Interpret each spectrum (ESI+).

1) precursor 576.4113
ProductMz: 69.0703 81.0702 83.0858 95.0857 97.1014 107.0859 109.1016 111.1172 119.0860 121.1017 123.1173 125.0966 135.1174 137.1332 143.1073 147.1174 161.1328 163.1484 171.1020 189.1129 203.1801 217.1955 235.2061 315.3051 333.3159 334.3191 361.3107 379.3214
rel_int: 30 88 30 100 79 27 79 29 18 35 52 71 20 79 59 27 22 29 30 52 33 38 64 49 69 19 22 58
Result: Tentative composition C30H58NO9+. (p = 0.70). tR 311 s.
Annotated peaks: 379.3214 C24H43O3+ (loss of C6H15NO6) | 333.3159 C23H41O+ | 315.3051 C23H39+ | 235.2061 C16H27O+ | 217.1955 C16H25+ | 203.1801 C15H23+ | 189.1129 C9H17O4+ | 171.1020 C9H15O3+ | 163.1484 C12H19+ | 161.1328 C12H17+ | 147.1174 C11H15+ | 143.1073 C8H15O2+ | 137.1332 C10H17+ | 135.1174 C10H15+ | 125.0966 C8H13O+ | 123.1173 C9H15+ | 121.1017 C9H13+ | 119.0860 C9H11+ | 111.1172 C8H15+ | 109.1016 C8H13+ | 107.0859 C8H11+ | 97.1014 C7H13+ | 95.0857 C7H11+ | 83.0858 C6H11+ | 81.0702 C6H9+ | 69.0703 C5H9+

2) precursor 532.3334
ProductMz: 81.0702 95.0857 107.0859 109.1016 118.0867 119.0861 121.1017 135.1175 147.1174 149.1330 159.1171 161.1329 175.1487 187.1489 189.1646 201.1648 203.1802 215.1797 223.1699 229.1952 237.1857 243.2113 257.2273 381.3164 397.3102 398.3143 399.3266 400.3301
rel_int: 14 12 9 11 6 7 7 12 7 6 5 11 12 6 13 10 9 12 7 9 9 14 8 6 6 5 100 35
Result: Fragments with one fitting formula: 161.1329 C12H17+, 149.1330 C11H17+, 147.1174 C11H15+, 135.1175 C10H15+, 121.1017 C9H13+, 119.0861 C9H11+, 118.0867 C5H12NO2+, 109.1016 C8H13+, 107.0859 C8H11+, 95.0857 C7H11+, 81.0702 C6H9+. tR 292 s.

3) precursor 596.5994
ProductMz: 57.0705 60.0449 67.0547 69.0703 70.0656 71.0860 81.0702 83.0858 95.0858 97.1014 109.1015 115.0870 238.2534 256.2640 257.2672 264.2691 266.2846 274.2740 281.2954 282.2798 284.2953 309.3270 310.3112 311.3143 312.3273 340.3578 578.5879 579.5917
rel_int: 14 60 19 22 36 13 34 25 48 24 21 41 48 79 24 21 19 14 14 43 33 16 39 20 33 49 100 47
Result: Likely formula C38H77NO3 ([M+H]+, ion C38H78NO3+). Class: Sphingolipids. (p = 0.99). tR 457 s.
Annotated peaks: 578.5879 C38H76NO2+ (loss of H2O) | 340.3578 C22H46NO+ | 312.3273 C20H42NO+ | 310.3112 C20H40NO+ | 284.2953 C18H38NO+ | 282.2798 C18H36NO+ | 274.2740 C16H36NO2+ | 266.2846 C18H36N+ | 264.2691 C18H34N+ | 256.2640 C16H34NO+ | 238.2534 C16H32N+ | 109.1015 C8H13+ | 97.1014 C7H13+ | 95.0858 C7H11+ | 83.0858 C6H11+ | 81.0702 C6H9+ | 71.0860 C5H11+ | 70.0656 C4H8N+ | 69.0703 C5H9+ | 67.0547 C5H7+ | 60.0449 C2H6NO+ | 57.0705 C4H9+

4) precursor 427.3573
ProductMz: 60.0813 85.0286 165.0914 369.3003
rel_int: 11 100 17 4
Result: Tentative composition C29H47O2+. (p = 0.63). tR 386 s.
Ranked candidates for C29H46O2 [M+H]+: CC(C)=CCCC(C)=CCCC(C)CCCC1(C)CCc2c(C)c(O)c(C)c(C)c2O1: 0.45 | none of these: 0.55
Annotated peaks: 165.0914 C10H13O2+ | 85.0286 C4H5O2+

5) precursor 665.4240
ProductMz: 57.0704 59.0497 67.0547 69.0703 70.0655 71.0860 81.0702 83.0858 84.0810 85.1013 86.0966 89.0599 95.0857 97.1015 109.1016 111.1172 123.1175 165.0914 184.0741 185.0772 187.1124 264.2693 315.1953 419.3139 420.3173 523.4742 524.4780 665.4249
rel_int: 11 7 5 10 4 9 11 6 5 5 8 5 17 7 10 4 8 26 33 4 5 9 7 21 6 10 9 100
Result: Fragments with one fitting formula: 123.1175 C9H15+, 111.1172 C8H15+, 109.1016 C8H13+, 97.1015 C7H13+, 95.0857 C7H11+, 89.0599 C4H9O2+, 86.0966 C5H12N+, 85.1013 C6H13+, 84.0810 C5H10N+, 83.0858 C6H11+, 81.0702 C6H9+, 71.0860 C5H11+, 70.0655 C4H8N+, 69.0703 C5H9+, 67.0547 C5H7+, 59.0497 C3H7O+, 57.0704 C4H9+. tR 331 s.

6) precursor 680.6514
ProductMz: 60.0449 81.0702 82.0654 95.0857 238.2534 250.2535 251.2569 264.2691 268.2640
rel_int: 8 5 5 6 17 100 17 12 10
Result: Fragments with one fitting formula: 95.0857 C7H11+, 81.0702 C6H9+, 60.0449 C2H6NO+. tR 426 s.

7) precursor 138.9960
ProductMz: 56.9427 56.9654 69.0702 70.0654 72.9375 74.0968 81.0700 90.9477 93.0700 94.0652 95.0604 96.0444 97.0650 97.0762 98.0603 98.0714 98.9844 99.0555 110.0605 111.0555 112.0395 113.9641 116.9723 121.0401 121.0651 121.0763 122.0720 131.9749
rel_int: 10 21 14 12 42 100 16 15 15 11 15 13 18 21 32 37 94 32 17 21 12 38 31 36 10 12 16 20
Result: No confident match or formula. tR 308 s.

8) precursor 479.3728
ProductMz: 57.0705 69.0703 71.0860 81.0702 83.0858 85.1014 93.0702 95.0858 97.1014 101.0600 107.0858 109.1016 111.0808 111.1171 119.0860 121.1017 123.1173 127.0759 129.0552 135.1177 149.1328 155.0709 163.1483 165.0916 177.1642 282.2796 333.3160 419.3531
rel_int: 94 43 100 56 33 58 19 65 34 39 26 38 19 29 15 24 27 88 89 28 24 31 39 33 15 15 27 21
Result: Tentative composition C29H51O5+. Another ion of the same compound would help confirm this. (p = 0.76). tR 365 s.
Annotated peaks: 419.3531 C27H47O3+ (loss of C2H4O2) | 333.3160 C23H41O+ (loss of C6H10O4) | 177.1642 C13H21+ | 165.0916 C10H13O2+ | 163.1483 C12H19+ | 155.0709 C8H11O3+ | 149.1328 C11H17+ | 135.1177 C10H15+ | 129.0552 C6H9O3+ | 127.0759 C7H11O2+ | 123.1173 C9H15+ | 121.1017 C9H13+ | 119.0860 C9H11+ | 111.1171 C8H15+ | 111.0808 C7H11O+ | 109.1016 C8H13+ | 107.0858 C8H11+ | 101.0600 C5H9O2+ | 97.1014 C7H13+ | 95.0858 C7H11+ | 93.0702 C7H9+ | 85.1014 C6H13+ | 83.0858 C6H11+ | 81.0702 C6H9+ | 71.0860 C5H11+ | 69.0703 C5H9+ | 57.0705 C4H9+

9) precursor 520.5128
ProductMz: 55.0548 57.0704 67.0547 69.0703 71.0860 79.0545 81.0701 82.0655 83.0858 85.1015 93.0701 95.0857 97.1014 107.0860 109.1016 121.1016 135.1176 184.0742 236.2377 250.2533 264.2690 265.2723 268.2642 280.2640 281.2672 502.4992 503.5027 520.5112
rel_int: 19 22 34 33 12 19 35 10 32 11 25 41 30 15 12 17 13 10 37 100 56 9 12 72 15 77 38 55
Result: Fragments with one fitting formula: 135.1176 C10H15+, 121.1016 C9H13+, 109.1016 C8H13+, 107.0860 C8H11+, 97.1014 C7H13+, 95.0857 C7H11+, 93.0701 C7H9+, 85.1015 C6H13+, 83.0858 C6H11+, 82.0655 C5H8N+, 81.0701 C6H9+, 79.0545 C6H7+, 71.0860 C5H11+, 69.0703 C5H9+, 67.0547 C5H7+, 57.0704 C4H9+, 55.0548 C4H7+. tR 394 s.

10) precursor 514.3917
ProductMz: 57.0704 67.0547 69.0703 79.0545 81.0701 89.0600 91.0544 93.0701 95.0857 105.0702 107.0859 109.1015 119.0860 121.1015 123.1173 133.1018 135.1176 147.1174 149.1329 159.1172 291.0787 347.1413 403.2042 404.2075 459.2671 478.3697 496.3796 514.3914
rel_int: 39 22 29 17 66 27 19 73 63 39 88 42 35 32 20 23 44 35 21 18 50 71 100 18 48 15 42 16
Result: Fragments with one fitting formula: 159.1172 C12H15+, 149.1329 C11H17+, 147.1174 C11H15+, 135.1176 C10H15+, 133.1018 C10H13+, 123.1173 C9H15+, 121.1015 C9H13+, 119.0860 C9H11+, 109.1015 C8H13+, 107.0859 C8H11+, 105.0702 C8H9+, 95.0857 C7H11+, 93.0701 C7H9+, 91.0544 C7H7+, 89.0600 C4H9O2+, 81.0701 C6H9+, 79.0545 C6H7+, 69.0703 C5H9+, 67.0547 C5H7+, 57.0704 C4H9+. tR 351 s.

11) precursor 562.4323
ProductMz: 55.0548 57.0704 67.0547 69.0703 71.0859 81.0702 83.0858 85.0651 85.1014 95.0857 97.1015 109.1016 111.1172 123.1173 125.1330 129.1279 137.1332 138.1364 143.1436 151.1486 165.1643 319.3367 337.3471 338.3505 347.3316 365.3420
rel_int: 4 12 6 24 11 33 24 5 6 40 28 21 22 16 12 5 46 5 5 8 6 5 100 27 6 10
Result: Tentative composition C30H60NO8+. (p = 0.56). tR 332 s.
Annotated peaks: 365.3420 C24H45O2+ (loss of C6H15NO6) | 337.3471 C23H45O+ | 319.3367 C23H43+ | 165.1643 C12H21+ | 151.1486 C11H19+ | 143.1436 C9H19O+ | 137.1332 C10H17+ | 129.1279 C8H17O+ | 125.1330 C9H17+ | 123.1173 C9H15+ | 111.1172 C8H15+ | 109.1016 C8H13+ | 97.1015 C7H13+ | 95.0857 C7H11+ | 85.1014 C6H13+ | 85.0651 C5H9O+ | 83.0858 C6H11+ | 81.0702 C6H9+ | 71.0859 C5H11+ | 69.0703 C5H9+ | 67.0547 C5H7+ | 57.0704 C4H9+ | 55.0548 C4H7+

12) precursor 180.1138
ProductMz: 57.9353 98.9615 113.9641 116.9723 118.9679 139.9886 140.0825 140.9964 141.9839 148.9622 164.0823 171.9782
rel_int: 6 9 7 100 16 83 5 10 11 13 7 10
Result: Tentative composition C9H14N3O+. This spectrum alone may not be enough to confirm it. Some main peaks are unassigned, so the spectrum may be mixed. tR 410 s.

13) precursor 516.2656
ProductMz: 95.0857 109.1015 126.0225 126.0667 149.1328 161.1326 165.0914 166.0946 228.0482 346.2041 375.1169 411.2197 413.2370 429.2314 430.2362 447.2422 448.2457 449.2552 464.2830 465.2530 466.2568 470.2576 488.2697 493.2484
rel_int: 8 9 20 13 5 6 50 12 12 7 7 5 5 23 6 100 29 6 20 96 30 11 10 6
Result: Fragments with one fitting formula: 161.1326 C12H17+, 126.0667 C5H8N3O+, 109.1015 C8H13+, 95.0857 C7H11+. tR 283 s.

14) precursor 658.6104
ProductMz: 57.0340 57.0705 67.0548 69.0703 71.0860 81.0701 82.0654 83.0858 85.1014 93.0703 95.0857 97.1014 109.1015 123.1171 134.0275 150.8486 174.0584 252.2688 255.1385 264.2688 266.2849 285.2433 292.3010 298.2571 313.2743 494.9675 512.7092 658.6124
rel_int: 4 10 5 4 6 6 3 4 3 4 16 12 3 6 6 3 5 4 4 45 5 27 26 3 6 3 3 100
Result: Fragments with one fitting formula: 123.1171 C9H15+, 109.1015 C8H13+, 97.1014 C7H13+, 95.0857 C7H11+, 93.0703 C7H9+, 85.1014 C6H13+, 83.0858 C6H11+, 82.0654 C5H8N+, 81.0701 C6H9+, 71.0860 C5H11+, 69.0703 C5H9+, 67.0548 C5H7+, 57.0705 C4H9+, 57.0340 C3H5O+. tR 439 s.

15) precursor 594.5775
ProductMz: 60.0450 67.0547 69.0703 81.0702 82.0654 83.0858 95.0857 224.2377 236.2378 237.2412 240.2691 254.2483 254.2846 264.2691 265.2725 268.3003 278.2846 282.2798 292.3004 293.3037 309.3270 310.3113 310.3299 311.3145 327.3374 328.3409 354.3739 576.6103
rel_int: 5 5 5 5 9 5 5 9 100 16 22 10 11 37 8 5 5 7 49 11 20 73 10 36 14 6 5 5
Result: Fragments with one fitting formula: 82.0654 C5H8N+, 81.0702 C6H9+. tR 393 s.

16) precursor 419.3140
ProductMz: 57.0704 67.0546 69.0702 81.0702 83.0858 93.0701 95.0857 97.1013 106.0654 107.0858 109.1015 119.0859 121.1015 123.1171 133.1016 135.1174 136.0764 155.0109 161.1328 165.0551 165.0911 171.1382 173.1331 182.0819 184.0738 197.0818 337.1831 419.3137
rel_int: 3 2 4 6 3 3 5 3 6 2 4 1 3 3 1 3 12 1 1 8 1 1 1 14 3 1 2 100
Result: Tentative composition C24H44NaO4+. Another ion of the same compound would help confirm this. tR 332 s.

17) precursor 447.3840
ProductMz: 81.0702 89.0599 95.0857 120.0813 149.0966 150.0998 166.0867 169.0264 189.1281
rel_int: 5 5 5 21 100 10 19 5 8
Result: Fragments with one fitting formula: 149.0966 C10H13O+, 120.0813 C8H10N+, 95.0857 C7H11+. Tentative formulas, best first: C29H51O3+, score 0.32. tR 322 s.

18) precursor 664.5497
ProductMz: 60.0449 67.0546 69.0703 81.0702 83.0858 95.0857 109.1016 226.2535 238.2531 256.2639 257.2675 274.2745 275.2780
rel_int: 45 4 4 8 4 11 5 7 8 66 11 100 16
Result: Tentative composition C40H74NO6+. (p = 0.50). tR 284 s.
Annotated peaks: 274.2745 C16H36NO2+ | 256.2639 C16H34NO+ | 238.2531 C16H32N+ | 226.2535 C15H32N+ | 109.1016 C8H13+ | 95.0857 C7H11+ | 83.0858 C6H11+ | 81.0702 C6H9+ | 69.0703 C5H9+ | 67.0546 C5H7+ | 60.0449 C2H6NO+

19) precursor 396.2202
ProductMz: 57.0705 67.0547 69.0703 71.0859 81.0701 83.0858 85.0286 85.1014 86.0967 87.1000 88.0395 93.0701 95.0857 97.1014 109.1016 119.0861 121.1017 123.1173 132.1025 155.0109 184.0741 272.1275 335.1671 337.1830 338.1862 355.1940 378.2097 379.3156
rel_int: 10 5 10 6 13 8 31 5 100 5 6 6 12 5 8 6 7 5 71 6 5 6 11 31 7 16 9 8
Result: Tentative formulas, best first: C21H34NO4S+, score 0.59. Under C21H34NO4S+: fragment formulas: 378.2097 C21H32NO3S+, 355.1940 C19H31O4S+, 337.1830 C19H29O3S+, 132.1025 C6H14NO2+, 123.1173 C9H15+, 121.1017 C9H13+, 119.0861 C9H11+, 109.1016 C8H13+, 97.1014 C7H13+, 95.0857 C7H11+, 93.0701 C7H9+, 88.0395 C3H6NO2+, 86.0967 C5H12N+, 85.1014 C6H13+, 85.0286 C4H5O2+, 83.0858 C6H11+, 81.0701 C6H9+, 71.0859 C5H11+, 69.0703 C5H9+, 67.0547 C5H7+, 57.0705 C4H9+. tR 326 s.

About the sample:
Organism or sample type: Mus musculus
Mass spectrometer: Q Exactive
Study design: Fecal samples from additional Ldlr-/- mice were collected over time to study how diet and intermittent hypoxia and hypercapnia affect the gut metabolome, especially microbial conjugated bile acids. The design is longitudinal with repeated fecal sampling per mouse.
Material: feces
Study: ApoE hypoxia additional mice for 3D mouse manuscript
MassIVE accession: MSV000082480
